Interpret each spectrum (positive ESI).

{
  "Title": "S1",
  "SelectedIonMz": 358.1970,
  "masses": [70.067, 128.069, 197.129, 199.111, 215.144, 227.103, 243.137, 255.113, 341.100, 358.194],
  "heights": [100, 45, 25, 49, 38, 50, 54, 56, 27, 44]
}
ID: Main product ions: 255.113 C15H15N2O2+, 227.103 C10H15N2O4+, 199.111 C14H15O+. C16H28N3O6+; most likely C16H27N3O6 as [M+H]+. No structure assigned. Retention time: 253 s.

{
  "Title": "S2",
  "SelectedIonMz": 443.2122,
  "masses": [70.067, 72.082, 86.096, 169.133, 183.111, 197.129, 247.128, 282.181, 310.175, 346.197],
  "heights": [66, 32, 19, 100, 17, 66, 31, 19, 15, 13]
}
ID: Low-mass fragments fit 86.096 C5H12N+, 72.082 C4H10N+. Possible markers: 86.096 (leucine or isoleucine immonium). No confident formula. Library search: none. Retention time: 253 s.

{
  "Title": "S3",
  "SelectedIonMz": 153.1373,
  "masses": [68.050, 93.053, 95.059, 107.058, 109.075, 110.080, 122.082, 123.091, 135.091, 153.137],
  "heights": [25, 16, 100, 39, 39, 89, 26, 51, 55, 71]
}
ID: Low-mass fragments fit 68.050 C4H6N+. No confident formula. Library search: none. Retention time: 255 s.

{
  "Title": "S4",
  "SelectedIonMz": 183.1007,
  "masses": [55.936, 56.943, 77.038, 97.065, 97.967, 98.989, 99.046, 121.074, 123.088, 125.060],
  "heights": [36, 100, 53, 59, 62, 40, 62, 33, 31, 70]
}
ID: Peaks explained: 125.060 C7H9O2+, 97.065 C6H9O+, 77.038 C6H5+. Best ion formula, uncertain: C10H15O3+. Some main peaks are unassigned, so the spectrum may be mixed. Retention time: 255 s.

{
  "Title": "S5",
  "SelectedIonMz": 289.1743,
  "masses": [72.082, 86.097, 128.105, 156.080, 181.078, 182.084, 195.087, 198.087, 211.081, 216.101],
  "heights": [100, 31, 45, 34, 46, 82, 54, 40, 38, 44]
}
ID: Neutral losses: C8H13NO5 to 86.097. Best ion formula, uncertain: C13H25N2O5+. A better scan would help confirm this. Some main peaks are unassigned, so the spectrum may be mixed. Retention time: 255 s.

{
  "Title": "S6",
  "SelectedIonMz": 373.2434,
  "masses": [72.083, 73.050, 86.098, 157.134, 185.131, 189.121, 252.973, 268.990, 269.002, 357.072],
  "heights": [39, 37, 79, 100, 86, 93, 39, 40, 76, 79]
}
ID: Fragments: 185.131 C14H17+, 157.134 C8H17N2O+. Best ion formula, uncertain: C17H33N4O5+. Some main peaks are unassigned, so the spectrum may be mixed. Retention time: 255 s.

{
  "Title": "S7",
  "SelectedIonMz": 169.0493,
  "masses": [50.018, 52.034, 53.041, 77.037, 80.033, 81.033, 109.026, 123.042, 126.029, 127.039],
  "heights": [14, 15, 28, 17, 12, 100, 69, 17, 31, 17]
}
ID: Neutral losses: C2H2O to 127.039. No confident formula. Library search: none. Retention time: 256 s.

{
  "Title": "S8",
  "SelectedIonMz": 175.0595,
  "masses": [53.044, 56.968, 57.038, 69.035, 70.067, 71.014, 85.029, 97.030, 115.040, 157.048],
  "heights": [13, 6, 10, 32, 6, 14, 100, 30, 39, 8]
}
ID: Neutral losses: C2H4O2 to 115.040. Best ion formula, uncertain: C7H11O5+. The call may need more than this one scan. Retention time: 256 s.
Structure candidates for C7H12O6 [M+H-H2O]+, most likely first: CC(=O)OC1C(CO)OC(O)C1O: 14%; CC(=O)OC1C(O)OC(CO)C1O: 9%; other: 77%

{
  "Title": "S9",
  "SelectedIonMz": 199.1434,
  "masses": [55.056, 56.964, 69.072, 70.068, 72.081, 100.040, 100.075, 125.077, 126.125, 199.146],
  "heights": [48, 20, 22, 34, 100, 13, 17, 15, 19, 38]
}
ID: Best ion formula, uncertain: C10H19N2O2+. The call may need more than this one scan. Retention time: 256 s.

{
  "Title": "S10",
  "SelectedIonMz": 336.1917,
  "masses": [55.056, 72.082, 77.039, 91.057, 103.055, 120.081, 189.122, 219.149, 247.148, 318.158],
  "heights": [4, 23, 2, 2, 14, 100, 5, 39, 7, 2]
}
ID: Main product ions: 219.149 C13H19N2O+, 120.081 C8H10N+. C17H26N3O4+; most likely C17H25N3O4 as [M+H]+. No structure assigned. Retention time: 257 s.
Structure candidates for C17H25N3O4 [M+H]+, most likely first: Phe-Val-Ala, CC(NC(=O)C(NC(=O)C(N)Cc1ccccc1)C(C)C)C(=O)O: 30%; Val-Phe-Ala, CC(NC(=O)C(Cc1ccccc1)NC(=O)C(N)C(C)C)C(=O)O: 9%; Val-Ala-Phe, CC(NC(=O)C(N)C(C)C)C(=O)NC(Cc1ccccc1)C(=O)O: 4%; other: 57%

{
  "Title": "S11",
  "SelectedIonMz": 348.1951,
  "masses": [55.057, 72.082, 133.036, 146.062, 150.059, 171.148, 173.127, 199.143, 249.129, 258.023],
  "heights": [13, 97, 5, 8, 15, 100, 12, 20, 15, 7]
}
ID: C15H30N3O4S+; most likely C15H29N3O4S as [M+H]+. No structure assigned. Retention time: 257 s.
Structure candidates for C15H29N3O4S [M+H]+, most likely first: Val-Val-Met, CSCCC(NC(=O)C(NC(=O)C(N)C(C)C)C(C)C)C(=O)O: 39%; other: 61%

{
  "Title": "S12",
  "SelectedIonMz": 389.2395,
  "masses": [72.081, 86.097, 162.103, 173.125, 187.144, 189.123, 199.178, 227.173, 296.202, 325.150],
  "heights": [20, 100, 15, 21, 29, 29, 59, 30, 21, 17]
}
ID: Low-mass fragments fit 86.097 C5H12N+, 72.081 C4H10N+. Possible markers: 86.097 (leucine or isoleucine immonium). No confident formula. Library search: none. Retention time: 257 s.

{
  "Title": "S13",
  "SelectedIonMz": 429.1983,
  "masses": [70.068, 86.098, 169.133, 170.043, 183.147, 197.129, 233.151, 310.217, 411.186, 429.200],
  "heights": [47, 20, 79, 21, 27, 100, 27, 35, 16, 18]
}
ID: No confident formula. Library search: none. Retention time: 257 s.

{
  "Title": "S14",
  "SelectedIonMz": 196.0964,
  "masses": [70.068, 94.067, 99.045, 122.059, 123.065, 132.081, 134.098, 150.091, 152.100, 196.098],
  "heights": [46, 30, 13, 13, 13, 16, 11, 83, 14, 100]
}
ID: Neutral losses: CH2O2 to 150.091, CH2O2 + H2O to 132.081. Best ion formula, uncertain: C10H14NO3+. The call may need more than this one scan. Retention time: 258 s.

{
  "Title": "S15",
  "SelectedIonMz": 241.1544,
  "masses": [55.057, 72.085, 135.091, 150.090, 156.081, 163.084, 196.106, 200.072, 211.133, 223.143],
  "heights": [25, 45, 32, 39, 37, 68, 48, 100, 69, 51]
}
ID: Neutral losses: C3H9NO2 to 150.090. Fragments: 223.143 C12H19N2O2+, 156.081 C11H10N+, 150.090 C9H12NO+. Best ion formula, uncertain: C12H21N2O3+. Possibly formed in the source. Some main peaks are unassigned, so the spectrum may be mixed. Retention time: 258 s.

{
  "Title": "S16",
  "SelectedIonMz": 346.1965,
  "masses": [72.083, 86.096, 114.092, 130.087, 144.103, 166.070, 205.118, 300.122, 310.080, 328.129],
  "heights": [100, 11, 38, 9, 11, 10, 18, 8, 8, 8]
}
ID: Peaks explained: 205.118 C8H17N2O4+, 144.103 C7H14NO2+, 114.092 C6H12NO+, 86.096 C5H12N+. C15H28N3O6+; most likely C15H27N3O6 as [M+H]+. No structure assigned. Retention time: 258 s.

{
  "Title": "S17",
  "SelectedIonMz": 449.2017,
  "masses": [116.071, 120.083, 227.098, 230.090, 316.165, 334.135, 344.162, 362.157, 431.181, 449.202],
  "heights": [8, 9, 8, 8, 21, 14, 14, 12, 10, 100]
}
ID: C19H30N4NaO7+; most likely C19H30N4O7 as [M+Na]+. No structure assigned. Another ion of the same compound would help confirm this. Retention time: 258 s.

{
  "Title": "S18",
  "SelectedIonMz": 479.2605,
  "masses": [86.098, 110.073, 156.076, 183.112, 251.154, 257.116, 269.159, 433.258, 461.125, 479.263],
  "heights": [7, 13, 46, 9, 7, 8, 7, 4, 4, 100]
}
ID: Main product ions: 251.154 C17H19N2+, 183.112 C9H15N2O2+, 156.076 C6H10N3O2+. C22H35N6O6+; most likely C22H34N6O6 as [M+H]+. No structure assigned. Retention time: 258 s.
Structure candidates for C22H34N6O6 [M+H]+, most likely first: CCC(C)C(NC(=O)C(NC(=O)C1CCC(=O)N1)C(C)C)C(=O)NC(Cc1cnc[nH]1)C(=O)O (in silico): 8%; CC(C)CC(NC(=O)C(NC(=O)C1CCC(=O)N1)C(C)C)C(=O)NC(Cc1cnc[nH]1)C(=O)O (in silico): 4%; other: 88%

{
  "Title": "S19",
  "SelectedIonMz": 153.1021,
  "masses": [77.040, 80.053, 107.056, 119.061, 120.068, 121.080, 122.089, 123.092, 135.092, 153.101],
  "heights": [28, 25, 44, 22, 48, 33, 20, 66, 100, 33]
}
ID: Neutral losses: H2O to 135.092, CH2O to 123.092. Fragments: 135.092 C8H11N2+, 123.092 C7H11N2+, 77.040 C6H5+. C8H13N2O+; most likely C8H12N2O as [M+H]+. No structure assigned. Retention time: 259 s.

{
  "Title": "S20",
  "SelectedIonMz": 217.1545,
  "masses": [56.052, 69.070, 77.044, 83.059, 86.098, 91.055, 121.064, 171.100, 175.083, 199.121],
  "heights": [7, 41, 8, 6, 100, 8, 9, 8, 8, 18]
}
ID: Fragments: 171.100 C9H15O3+, 121.064 C8H9O+, 86.098 C5H12N+, 69.070 C5H9+. Best ion formula, uncertain: C10H21N2O3+. Retention time: 259 s.

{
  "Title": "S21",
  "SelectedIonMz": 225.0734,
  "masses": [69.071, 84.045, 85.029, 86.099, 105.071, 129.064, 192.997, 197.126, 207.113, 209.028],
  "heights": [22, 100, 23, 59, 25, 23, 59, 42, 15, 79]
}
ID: Low-mass fragments fit 85.029 C4H5O2+, 84.045 C4H6NO+, 69.071 C5H9+. Possible markers: 84.045 (glutamate or glutamine fragment). No confident formula. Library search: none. Retention time: 259 s.

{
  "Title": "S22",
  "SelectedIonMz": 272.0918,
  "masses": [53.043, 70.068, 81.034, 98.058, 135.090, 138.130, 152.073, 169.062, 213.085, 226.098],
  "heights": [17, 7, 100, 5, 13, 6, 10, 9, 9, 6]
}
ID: Best ion formula, uncertain: C15H14NO4+. Retention time: 259 s.

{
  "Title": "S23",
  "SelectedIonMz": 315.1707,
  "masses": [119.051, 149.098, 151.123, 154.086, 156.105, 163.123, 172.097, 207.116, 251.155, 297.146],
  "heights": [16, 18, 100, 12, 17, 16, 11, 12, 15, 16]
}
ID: Neutral losses: CH2O2 + H2O to 251.155. Low-mass fragments fit 151.123 C9H15N2+. Ranked ion formulas (unconfirmed): C18H23N2O3+, score 0.09. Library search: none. Retention time: 259 s.

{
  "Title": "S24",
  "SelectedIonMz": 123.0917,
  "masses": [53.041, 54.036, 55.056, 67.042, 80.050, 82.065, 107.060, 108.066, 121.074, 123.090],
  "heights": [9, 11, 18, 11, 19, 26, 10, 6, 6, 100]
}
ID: Low-mass fragments fit 82.065 C5H8N+, 80.050 C5H6N+. No confident formula. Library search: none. Retention time: 260 s.

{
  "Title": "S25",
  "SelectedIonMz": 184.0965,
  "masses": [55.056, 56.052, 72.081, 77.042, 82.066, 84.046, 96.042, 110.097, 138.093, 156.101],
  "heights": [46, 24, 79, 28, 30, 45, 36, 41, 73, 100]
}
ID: Neutral losses: CO to 156.101, C2H2O3 to 110.097. Best ion formula, uncertain: C9H14NO3+. The call may need more than this one scan. Retention time: 260 s.

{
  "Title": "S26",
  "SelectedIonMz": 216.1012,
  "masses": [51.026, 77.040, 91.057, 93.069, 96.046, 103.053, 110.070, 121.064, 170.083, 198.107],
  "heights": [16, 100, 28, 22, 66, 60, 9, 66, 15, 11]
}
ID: Fragment formulas: 121.064 C8H9O+, 96.046 C5H6NO+, 77.040 C6H5+. C13H14NO2+; most likely C13H13NO2 as [M+H]+. No structure assigned. Retention time: 260 s.

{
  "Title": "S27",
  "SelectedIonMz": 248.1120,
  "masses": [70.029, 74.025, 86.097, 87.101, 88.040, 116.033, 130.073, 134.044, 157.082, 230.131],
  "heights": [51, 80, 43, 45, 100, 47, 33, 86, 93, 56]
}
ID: Main product ions: 134.044 C4H8NO4+, 88.040 C3H6NO2+, 74.025 C2H4NO2+, 70.029 C3H4NO+. C10H18NO6+; most likely C10H17NO6 as [M+H]+. No structure assigned. Retention time: 260 s.

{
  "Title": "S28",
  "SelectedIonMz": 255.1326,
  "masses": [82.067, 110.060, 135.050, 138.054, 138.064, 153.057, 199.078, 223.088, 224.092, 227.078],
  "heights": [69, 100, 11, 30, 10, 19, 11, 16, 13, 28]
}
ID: Neutral losses: CH5N to 224.092. Assigned ions: 224.092 C11H14NO4+, 138.054 C7H8NO2+, 110.060 C6H8NO+. Best ion formula, uncertain: C12H19N2O4+. Retention time: 260 s.

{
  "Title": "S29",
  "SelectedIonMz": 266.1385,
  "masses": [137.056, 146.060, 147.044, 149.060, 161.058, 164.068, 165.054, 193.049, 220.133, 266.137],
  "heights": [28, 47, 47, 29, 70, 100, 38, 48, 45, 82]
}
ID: Neutral losses: CH2O2 to 220.133. Fragment formulas: 193.049 C10H9O4+, 146.060 C9H8NO+. Ion formula C14H20NO4+; adduct and structure open. Retention time: 260 s.

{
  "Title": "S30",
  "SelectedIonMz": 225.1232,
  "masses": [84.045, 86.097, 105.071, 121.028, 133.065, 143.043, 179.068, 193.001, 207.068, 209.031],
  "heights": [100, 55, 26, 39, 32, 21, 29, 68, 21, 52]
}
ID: Peaks explained: 86.097 C5H12N+, 84.045 C4H6NO+. Best ion formula, uncertain: C11H17N2O3+. Retention time: 261 s.

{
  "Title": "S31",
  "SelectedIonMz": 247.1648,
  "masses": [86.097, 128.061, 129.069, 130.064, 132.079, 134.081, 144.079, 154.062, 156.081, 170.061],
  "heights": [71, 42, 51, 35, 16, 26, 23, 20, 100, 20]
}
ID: C11H23N2O4+; most likely C11H22N2O4 as [M+H]+. No structure assigned. Class: Carboxylic acids and derivatives. Retention time: 261 s.

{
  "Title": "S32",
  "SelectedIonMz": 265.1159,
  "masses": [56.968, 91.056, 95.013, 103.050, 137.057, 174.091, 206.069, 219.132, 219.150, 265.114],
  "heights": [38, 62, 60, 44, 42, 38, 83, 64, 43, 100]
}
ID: Low-mass fragments fit 103.050 C3H7N2O2+, 95.013 C5H3O2+. No confident formula. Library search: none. Retention time: 261 s.

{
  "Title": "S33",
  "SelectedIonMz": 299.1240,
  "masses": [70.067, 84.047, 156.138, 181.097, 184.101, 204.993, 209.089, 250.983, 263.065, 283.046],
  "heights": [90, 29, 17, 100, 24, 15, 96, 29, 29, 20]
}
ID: No confident formula. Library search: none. Retention time: 261 s.

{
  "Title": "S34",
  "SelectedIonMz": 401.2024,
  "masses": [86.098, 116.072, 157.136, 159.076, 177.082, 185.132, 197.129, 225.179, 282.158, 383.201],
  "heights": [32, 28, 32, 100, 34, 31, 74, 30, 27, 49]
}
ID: No confident formula. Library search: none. Retention time: 261 s.

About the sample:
Source given for the study: vinegar
Acquired on: Agilent 5977B,  TripleTOF5600
Material: commercial vinegar
Study: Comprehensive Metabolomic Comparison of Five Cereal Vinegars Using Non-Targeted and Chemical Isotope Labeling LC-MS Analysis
Tags: GC-MS, LC-MS
